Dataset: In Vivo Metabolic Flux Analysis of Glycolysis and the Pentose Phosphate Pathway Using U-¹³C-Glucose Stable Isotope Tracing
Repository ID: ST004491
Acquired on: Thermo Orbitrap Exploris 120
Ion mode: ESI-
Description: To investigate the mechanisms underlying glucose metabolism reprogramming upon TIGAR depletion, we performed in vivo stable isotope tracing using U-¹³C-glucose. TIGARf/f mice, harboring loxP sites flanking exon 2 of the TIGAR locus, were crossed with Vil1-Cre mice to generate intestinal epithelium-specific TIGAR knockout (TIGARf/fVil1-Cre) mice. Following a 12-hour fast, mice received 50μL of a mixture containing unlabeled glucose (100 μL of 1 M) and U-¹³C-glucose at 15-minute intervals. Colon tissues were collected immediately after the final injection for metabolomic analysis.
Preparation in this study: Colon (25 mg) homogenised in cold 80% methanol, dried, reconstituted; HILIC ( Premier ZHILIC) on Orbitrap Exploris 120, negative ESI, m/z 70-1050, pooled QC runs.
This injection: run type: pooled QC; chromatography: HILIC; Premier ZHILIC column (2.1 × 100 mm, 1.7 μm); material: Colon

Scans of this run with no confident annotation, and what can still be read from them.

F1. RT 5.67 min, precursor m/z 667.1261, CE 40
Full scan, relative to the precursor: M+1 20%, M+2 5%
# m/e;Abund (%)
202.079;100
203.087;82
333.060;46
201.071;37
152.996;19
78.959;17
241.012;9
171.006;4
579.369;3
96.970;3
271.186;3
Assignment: Formula candidates: C25H32O19P- (93% of fragment height). Top candidate: [M-H]- of C25H33O19P. Assuming C25H32O19P-: fragments: 333.060 C9H18O11P-, 241.012 C6H10O8P-, 171.006 C3H8O6P-, 152.996 C3H6O5P-, 78.959 O3P-. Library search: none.

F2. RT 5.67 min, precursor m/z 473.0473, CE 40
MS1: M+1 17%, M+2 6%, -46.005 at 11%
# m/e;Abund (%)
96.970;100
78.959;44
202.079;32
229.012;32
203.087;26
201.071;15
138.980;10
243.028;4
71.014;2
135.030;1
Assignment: Formula candidates: C18H18O13P- (100% of fragment height). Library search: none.

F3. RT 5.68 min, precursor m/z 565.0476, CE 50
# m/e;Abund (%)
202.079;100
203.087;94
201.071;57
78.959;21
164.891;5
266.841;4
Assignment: C15H23N2O17P2-; most likely C15H24N2O17P2 as [M-H]-. No structure assigned. Class: Pyrimidine nucleotides. The spectrum may be mixed.
Ranked candidates for C15H24N2O17P2 [M-H]-: Uridine diphosphate glucose, O=c1nc(O)ccn1C1OC(COP(=O)(O)OP(=O)(O)OC2OC(CO)C(O)C(O)C2O)C(O)C1O (0.30); something else (0.70)
Annotated peaks: 78.959 O3P-
